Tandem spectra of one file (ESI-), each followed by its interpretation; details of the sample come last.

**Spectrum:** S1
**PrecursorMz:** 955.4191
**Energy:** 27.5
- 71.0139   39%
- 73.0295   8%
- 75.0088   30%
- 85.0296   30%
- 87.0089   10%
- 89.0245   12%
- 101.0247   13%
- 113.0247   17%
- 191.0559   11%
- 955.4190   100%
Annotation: Tentative composition C46H67O21-.
Peaks:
- 71.0139 = C3H3O2-
- 73.0295 = C3H5O2-
- 75.0088 = C2H3O3-
- 85.0296 = C4H5O2-
- 87.0089 = C3H3O3-
- 89.0245 = C3H5O3-
- 101.0247 = C4H5O3-
- 113.0247 = C5H5O3-
- 191.0559 = C7H11O6-
- 955.4190 = C46H67O21- precursor

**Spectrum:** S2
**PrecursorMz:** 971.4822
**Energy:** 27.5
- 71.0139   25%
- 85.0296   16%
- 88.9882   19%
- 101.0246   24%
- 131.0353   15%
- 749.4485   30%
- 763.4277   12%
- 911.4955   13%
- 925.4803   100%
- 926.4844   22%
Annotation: Neutral losses: CH2O2 to 925.4803. Small ions: 131.0353 C5H7O4-, 101.0246 C4H5O3-, 85.0296 C4H5O2-, 71.0139 C3H3O2-. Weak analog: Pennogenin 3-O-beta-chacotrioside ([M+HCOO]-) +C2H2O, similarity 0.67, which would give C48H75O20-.

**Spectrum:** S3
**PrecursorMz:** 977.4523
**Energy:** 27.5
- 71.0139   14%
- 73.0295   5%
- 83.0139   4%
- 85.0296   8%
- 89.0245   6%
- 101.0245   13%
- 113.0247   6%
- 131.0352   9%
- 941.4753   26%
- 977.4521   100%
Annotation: Tentative composition C47H74ClO19-.
Peaks:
- 71.0139 = C3H3O2-
- 73.0295 = C3H5O2-
- 83.0139 = C4H3O2-
- 85.0296 = C4H5O2-
- 89.0245 = C3H5O3-
- 101.0245 = C4H5O3-
- 113.0247 = C5H5O3-
- 131.0352 = C5H7O4-
- 941.4753 = C47H73O19-
- 977.4521 = C47H74ClO19- precursor

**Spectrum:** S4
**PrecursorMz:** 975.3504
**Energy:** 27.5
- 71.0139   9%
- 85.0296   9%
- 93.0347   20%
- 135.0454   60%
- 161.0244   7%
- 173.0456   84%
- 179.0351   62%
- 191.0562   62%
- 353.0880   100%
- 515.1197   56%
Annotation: Small ions: 93.0347 C6H5O-, 85.0296 C4H5O2-, 71.0139 C3H3O2-.

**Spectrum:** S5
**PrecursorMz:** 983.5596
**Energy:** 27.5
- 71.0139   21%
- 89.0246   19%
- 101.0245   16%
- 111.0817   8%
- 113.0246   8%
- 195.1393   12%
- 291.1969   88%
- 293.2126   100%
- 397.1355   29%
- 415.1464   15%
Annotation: Small ions: 113.0246 C5H5O3-, 111.0817 C7H11O-, 101.0245 C4H5O3-, 89.0246 C3H5O3-, 71.0139 C3H3O2-.

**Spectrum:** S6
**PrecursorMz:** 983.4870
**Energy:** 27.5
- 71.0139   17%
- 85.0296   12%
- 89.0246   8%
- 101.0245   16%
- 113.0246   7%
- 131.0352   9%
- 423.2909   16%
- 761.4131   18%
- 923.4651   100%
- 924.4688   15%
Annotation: Likely formula C47H72O18 ([M+CH3COO]-, ion C49H75O20-).
Peaks:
- 71.0139 = C3H3O2-
- 85.0296 = C4H5O2-
- 89.0246 = C3H5O3-
- 101.0245 = C4H5O3-
- 113.0246 = C5H5O3-
- 131.0352 = C5H7O4-
- 423.2909 = C28H39O3-
- 761.4131 = C41H61O13-
- 923.4651 = C47H71O18-

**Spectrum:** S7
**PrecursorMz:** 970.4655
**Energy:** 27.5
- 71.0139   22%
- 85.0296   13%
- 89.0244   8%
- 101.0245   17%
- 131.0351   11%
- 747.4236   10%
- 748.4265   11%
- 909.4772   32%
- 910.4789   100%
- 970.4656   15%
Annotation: Tentative composition C47H72NO20-.
Peaks:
- 71.0139 = C3H3O2-
- 85.0296 = C4H5O2-
- 89.0244 = C3H5O3-
- 101.0245 = C4H5O3-
- 131.0351 = C5H7O4-
- 747.4236 = C40H61NO12-•
- 748.4265 = C37H64O15-•
- 909.4772 = C46H71NO17-•
- 970.4656 = C47H72NO20- precursor

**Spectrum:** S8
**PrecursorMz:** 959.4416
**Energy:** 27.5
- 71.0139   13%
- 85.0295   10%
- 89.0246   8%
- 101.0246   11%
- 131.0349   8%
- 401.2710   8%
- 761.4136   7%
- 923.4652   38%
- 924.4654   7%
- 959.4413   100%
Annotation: Tentative composition C47H72ClO18-.
Peaks:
- 71.0139 = C3H3O2-
- 85.0295 = C4H5O2-
- 89.0246 = C3H5O3-
- 101.0246 = C4H5O3-
- 131.0349 = C5H7O4-
- 401.2710 = C25H37O4-
- 761.4136 = C41H61O13-
- 923.4652 = C47H71O18-
- 959.4413 = C47H72ClO18- precursor

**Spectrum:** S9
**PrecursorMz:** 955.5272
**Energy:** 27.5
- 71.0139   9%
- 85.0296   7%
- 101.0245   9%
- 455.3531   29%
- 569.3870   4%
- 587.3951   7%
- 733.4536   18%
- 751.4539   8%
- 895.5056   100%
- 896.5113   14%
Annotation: Small ions: 101.0245 C4H5O3-, 85.0296 C4H5O2-, 71.0139 C3H3O2-.

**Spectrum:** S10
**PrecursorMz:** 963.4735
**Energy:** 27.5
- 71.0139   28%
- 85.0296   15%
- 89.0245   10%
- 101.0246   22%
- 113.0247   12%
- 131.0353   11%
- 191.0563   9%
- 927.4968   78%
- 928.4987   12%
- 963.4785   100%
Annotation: Likely formula C47H76O18 ([M+Cl]-, ion C47H76ClO18-).
Peaks:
- 71.0139 = C3H3O2-
- 85.0296 = C4H5O2-
- 89.0245 = C3H5O3-
- 101.0246 = C4H5O3-
- 113.0247 = C5H5O3-
- 131.0353 = C5H7O4-
- 191.0563 = C7H11O6-
- 927.4968 = C47H75O18-
- 963.4785 = C47H76ClO18- precursor

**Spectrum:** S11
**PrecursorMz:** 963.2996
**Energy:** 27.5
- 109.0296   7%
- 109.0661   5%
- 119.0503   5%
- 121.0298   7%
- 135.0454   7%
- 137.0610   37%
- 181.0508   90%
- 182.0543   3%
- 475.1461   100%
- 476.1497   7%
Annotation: Small ions: 137.0610 C8H9O2-, 109.0661 C7H9O-, 109.0296 C6H5O2-.

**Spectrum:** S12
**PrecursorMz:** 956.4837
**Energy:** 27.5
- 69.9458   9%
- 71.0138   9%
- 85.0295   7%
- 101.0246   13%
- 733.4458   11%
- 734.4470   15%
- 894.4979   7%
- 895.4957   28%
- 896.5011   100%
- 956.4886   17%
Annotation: Small ions: 101.0246 C4H5O3-, 85.0295 C4H5O2-, 71.0138 C3H3O2-.

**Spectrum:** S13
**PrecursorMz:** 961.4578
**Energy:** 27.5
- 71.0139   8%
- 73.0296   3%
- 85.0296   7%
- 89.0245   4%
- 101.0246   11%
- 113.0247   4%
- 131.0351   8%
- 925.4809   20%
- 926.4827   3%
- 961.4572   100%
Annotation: Tentatively Kudinoside A, CC1OC(OC2C(OC3CCC4(C)C(CCC5(C)C4CC(O)C4=C6C7(CCC(C)(OC7=O)C6(C)O)CCC45C)C3(C)C)OCC(O)C2OC2OC(CO)C(O)C(O)C2O)C(O)C(O)C1O or a related isomer (C47H74O18, [M+Cl]-).
Structure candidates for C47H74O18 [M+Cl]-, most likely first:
- Kudinoside A, CC1OC(OC2C(OC3CCC4(C)C(CCC5(C)C4CC(O)C4=C6C7(CCC(C)(OC7=O)C6(C)O)CCC45C)C3(C)C)OCC(O)C2OC2OC(CO)C(O)C(O)C2O)C(O)C(O)C1O 0.10
- none of these 0.90
Peaks:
- 71.0139 = C3H3O2-
- 73.0296 = C3H5O2-
- 85.0296 = C4H5O2-
- 89.0245 = C3H5O3-
- 101.0246 = C4H5O3-
- 113.0247 = C5H5O3-
- 131.0351 = C5H7O4-
- 925.4809 = C47H73O18-
- 961.4572 = C47H74ClO18- precursor

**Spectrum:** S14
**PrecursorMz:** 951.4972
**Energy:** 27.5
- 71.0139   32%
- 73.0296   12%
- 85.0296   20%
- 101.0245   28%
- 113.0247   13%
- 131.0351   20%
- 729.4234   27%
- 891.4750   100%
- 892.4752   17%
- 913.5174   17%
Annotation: Tentative composition C49H75O18-.
Peaks:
- 71.0139 = C3H3O2-
- 73.0296 = C3H5O2-
- 85.0296 = C4H5O2-
- 101.0245 = C4H5O3-
- 113.0247 = C5H5O3-
- 131.0351 = C5H7O4-
- 729.4234 = C41H61O11-
- 891.4750 = C47H71O16-

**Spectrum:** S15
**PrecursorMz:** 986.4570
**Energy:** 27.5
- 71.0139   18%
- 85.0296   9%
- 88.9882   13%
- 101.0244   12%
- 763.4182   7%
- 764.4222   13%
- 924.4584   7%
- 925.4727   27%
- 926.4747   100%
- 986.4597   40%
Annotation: Small ions: 101.0244 C4H5O3-, 85.0296 C4H5O2-, 71.0139 C3H3O2-.

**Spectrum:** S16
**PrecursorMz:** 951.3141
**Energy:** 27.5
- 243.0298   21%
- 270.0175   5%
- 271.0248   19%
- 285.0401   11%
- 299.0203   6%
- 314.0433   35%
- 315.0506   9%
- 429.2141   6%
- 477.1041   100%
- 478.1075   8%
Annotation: Likely formula C44H56O23 ([M-H]-, ion C44H55O23-).
Peaks:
- 243.0298 = C13H7O5-
- 285.0401 = C15H9O6-
- 314.0433 = C16H10O7-•
- 429.2141 = C21H33O9-
- 477.1041 = C22H21O12-

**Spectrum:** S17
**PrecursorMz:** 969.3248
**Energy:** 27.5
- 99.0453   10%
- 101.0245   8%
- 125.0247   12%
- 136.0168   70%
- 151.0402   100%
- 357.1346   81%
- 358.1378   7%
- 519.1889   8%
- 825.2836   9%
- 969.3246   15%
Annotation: Small ions: 125.0247 C6H5O3-, 101.0245 C4H5O3-, 99.0453 C5H7O2-.

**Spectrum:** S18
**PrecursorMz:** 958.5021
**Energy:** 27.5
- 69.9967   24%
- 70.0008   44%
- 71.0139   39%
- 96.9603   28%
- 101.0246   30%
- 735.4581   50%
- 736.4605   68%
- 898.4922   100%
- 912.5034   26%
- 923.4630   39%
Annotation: Tentative composition C47H76NO19-.

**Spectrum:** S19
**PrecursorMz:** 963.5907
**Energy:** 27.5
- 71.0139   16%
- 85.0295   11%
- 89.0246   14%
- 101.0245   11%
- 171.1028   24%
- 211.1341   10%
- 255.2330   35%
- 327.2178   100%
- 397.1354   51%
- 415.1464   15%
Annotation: Small ions: 171.1028 C9H15O3-, 101.0245 C4H5O3-, 89.0246 C3H5O3-, 85.0295 C4H5O2-, 71.0139 C3H3O2-.

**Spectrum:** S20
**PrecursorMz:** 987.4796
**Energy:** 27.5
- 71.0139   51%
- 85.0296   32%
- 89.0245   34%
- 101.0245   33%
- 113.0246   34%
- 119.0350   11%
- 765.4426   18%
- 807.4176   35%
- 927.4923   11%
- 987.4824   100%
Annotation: Tentative composition C48H75O21-.
Peaks:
- 71.0139 = C3H3O2-
- 85.0296 = C4H5O2-
- 89.0245 = C3H5O3-
- 101.0245 = C4H5O3-
- 113.0246 = C5H5O3-
- 119.0350 = C4H7O4-
- 765.4426 = C41H65O13-
- 807.4176 = C42H63O15-
- 987.4824 = C48H75O21- precursor

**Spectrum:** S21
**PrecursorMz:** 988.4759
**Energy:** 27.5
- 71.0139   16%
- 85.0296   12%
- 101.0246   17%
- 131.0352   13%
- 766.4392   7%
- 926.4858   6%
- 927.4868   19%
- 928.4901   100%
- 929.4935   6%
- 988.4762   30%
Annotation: Small ions: 131.0352 C5H7O4-, 101.0246 C4H5O3-, 85.0296 C4H5O2-, 71.0139 C3H3O2-.

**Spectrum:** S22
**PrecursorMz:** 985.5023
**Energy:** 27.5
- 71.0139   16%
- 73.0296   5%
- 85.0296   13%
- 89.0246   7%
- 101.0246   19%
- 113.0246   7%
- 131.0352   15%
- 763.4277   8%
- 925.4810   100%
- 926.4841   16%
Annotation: Tentatively Kudinoside A, CC1OC(OC2C(OC3CCC4(C)C(CCC5(C)C4CC(O)C4=C6C7(CCC(C)(OC7=O)C6(C)O)CCC45C)C3(C)C)OCC(O)C2OC2OC(CO)C(O)C(O)C2O)C(O)C(O)C1O or a related isomer (C47H74O18, [M+CH3COO]-).
Peaks:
- 71.0139 = C3H3O2-
- 73.0296 = C3H5O2-
- 85.0296 = C4H5O2-
- 89.0246 = C3H5O3-
- 101.0246 = C4H5O3-
- 113.0246 = C5H5O3-
- 131.0352 = C5H7O4-
- 763.4277 = C41H63O13-
- 925.4810 = C47H73O18-

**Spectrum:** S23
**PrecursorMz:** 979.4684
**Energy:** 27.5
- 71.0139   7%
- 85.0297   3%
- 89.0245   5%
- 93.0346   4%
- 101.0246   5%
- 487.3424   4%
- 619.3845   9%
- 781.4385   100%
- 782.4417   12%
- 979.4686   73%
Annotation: Tentative composition C47H76ClO19-.
Peaks:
- 71.0139 = C3H3O2-
- 89.0245 = C3H5O3-
- 101.0246 = C4H5O3-
- 619.3845 = C29H60ClO11-
- 979.4686 = C47H76ClO19- precursor

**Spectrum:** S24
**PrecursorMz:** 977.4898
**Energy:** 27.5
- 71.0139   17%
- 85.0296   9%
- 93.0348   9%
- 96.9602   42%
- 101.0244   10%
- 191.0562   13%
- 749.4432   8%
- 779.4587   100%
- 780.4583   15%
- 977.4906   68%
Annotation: Small ions: 101.0244 C4H5O3-, 93.0348 C6H5O-, 85.0296 C4H5O2-, 71.0139 C3H3O2-.

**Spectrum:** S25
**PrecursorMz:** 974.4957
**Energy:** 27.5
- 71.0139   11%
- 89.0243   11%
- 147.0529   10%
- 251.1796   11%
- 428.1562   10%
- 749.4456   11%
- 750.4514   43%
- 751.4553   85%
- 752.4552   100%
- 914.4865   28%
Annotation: Small ions: 89.0243 C3H5O3-, 71.0139 C3H3O2-.

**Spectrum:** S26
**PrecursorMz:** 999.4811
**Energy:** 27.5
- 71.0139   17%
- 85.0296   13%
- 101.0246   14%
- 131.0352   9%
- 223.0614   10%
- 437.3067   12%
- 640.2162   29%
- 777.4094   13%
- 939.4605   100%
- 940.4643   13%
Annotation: Tentative composition C49H75O21-.
Peaks:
- 71.0139 = C3H3O2-
- 85.0296 = C4H5O2-
- 101.0246 = C4H5O3-
- 131.0352 = C5H7O4-
- 223.0614 = C11H11O5-
- 437.3067 = C29H41O3-
- 777.4094 = C41H61O14-
- 939.4605 = C47H71O19-

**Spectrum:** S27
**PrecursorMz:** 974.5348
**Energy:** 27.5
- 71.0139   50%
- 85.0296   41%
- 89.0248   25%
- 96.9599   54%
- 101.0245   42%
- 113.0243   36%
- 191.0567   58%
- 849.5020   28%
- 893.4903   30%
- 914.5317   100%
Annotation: Small ions: 113.0243 C5H5O3-, 101.0245 C4H5O3-, 89.0248 C3H5O3-, 85.0296 C4H5O2-, 71.0139 C3H3O2-.

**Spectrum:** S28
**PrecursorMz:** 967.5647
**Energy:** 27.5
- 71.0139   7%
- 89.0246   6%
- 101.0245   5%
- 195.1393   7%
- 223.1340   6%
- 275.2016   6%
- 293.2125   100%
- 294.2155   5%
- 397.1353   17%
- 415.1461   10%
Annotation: Small ions: 89.0246 C3H5O3-, 71.0139 C3H3O2-.

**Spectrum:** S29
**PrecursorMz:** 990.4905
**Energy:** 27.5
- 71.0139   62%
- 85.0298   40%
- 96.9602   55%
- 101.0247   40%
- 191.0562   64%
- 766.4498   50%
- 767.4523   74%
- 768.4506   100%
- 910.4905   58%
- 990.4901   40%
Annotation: Small ions: 101.0247 C4H5O3-, 85.0298 C4H5O2-, 71.0139 C3H3O2-.

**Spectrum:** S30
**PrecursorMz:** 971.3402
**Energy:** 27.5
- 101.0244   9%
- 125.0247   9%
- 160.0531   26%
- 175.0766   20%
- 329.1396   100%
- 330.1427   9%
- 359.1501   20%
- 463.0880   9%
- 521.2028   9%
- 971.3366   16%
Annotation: Small ions: 125.0247 C6H5O3-, 101.0244 C4H5O3-.

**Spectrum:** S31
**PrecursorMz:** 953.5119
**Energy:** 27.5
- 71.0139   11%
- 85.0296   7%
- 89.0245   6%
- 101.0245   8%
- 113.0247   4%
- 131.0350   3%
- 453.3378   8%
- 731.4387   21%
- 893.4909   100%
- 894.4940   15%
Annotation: Neutral losses: C2H4O2 to 893.4909. Small ions: 101.0245 C4H5O3-, 89.0245 C3H5O3-, 85.0296 C4H5O2-, 71.0139 C3H3O2-.

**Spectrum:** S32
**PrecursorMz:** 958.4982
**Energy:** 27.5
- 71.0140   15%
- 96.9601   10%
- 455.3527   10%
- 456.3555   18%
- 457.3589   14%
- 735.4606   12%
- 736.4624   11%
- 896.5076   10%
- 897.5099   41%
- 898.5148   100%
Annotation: Small ions: 71.0140 C3H3O2-.

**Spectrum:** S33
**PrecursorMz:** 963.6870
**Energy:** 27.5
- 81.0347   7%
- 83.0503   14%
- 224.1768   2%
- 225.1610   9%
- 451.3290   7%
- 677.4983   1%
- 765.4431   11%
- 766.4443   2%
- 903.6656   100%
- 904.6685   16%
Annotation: [M+CH3COO]- of C48H88N8O8; best candidate, uncertain: O=C1CCCCC(=O)NCCCCCCNC(=O)CCCCC(=O)NCCCCCCNC(=O)CCCCC(=O)NCCCCCCNC(=O)CCCCC(=O)NCCCCCCN1.
Structure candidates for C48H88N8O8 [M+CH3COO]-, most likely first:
- O=C1CCCCC(=O)NCCCCCCNC(=O)CCCCC(=O)NCCCCCCNC(=O)CCCCC(=O)NCCCCCCNC(=O)CCCCC(=O)NCCCCCCN1 0.67
- none of these 0.33
Peaks:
- 81.0347 = C5H5O-
- 83.0503 = C5H7O-
- 225.1610 = C12H21N2O2-
- 903.6656 = C48H87N8O8-

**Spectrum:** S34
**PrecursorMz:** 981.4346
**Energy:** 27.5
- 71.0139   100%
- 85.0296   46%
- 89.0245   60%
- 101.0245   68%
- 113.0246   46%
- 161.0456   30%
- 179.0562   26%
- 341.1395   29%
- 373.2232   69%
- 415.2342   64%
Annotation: Tentative composition C48H69O21-.
Peaks:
- 71.0139 = C3H3O2-
- 85.0296 = C4H5O2-
- 89.0245 = C3H5O3-
- 101.0245 = C4H5O3-
- 113.0246 = C5H5O3-
- 161.0456 = C6H9O5-
- 179.0562 = C6H11O6-
- 341.1395 = C20H21O5-
- 373.2232 = C19H33O7-
- 415.2342 = C21H35O8-

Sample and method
Source given for the study: Ilex latifolia
Instrument: Q Exactive
Data set: Reference metabolome of Ilex latifolia, several tissues, redundant spectra removed
